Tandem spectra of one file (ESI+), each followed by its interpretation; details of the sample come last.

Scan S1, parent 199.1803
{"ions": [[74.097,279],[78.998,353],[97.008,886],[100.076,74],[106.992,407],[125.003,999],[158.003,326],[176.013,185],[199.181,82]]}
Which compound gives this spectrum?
Best ion formula, uncertain: C11H23N2O+. Much of the strong signal is not assigned to this ion. RT = 24.1 min

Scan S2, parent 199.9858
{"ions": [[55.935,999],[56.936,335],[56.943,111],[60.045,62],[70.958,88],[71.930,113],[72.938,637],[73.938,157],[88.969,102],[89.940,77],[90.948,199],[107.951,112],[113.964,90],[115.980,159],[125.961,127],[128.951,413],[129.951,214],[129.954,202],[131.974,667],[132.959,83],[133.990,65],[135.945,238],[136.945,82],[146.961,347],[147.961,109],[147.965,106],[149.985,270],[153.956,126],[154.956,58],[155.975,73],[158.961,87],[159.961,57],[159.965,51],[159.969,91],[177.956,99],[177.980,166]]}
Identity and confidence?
Reads as inorganic or metal-containing ion. RT = 24.1 min

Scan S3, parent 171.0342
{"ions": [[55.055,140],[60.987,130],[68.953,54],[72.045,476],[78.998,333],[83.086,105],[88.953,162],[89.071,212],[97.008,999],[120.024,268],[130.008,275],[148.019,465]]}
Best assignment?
Small ions: 55.055 C4H7+. RT = 24.1 min

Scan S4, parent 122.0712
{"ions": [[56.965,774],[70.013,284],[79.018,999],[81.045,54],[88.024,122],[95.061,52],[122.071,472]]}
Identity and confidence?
Best ion formula, uncertain: C6H8N3+. Possibly formed in the source. Much of the strong signal is not assigned to this ion. RT = 24.1 min

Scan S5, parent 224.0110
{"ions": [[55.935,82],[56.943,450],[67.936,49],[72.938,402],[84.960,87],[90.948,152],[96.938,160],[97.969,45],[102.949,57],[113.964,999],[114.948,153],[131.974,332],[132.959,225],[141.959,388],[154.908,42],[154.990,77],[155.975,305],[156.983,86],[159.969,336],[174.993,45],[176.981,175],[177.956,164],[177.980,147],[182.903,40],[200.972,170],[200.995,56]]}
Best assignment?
Reads as inorganic or metal-containing ion. RT = 24.1 min

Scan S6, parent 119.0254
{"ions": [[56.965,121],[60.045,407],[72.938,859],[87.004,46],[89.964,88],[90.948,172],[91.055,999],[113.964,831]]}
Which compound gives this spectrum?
Unassigned. RT = 24.1 min

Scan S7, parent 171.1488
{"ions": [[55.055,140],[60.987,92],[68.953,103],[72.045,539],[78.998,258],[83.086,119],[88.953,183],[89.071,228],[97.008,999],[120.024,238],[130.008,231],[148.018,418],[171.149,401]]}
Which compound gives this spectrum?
Ion C9H19N2O+, likely [M+H]+ of C9H18N2O; structure open. Much of the strong signal is not assigned to this ion. RT = 24.2 min

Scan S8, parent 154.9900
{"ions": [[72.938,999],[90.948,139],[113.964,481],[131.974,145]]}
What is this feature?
Reads as inorganic or metal-containing ion. RT = 24.2 min

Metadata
Source: Arabidopsis thaliana
Mass spectrometer: Q Exactive
Study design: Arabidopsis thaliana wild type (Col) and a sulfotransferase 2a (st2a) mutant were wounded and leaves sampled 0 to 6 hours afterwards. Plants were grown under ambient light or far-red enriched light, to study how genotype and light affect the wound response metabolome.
Treatment: wounding
Material: leaves
Time: 1 h after wounding
Extract: methanol-water (1:1)
Method: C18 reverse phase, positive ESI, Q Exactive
Genotype: sulfotransferase 2a mutant
Setting: far-red enriched light
Project: Athaliana WT mutant 0-6h positive mode
MassIVE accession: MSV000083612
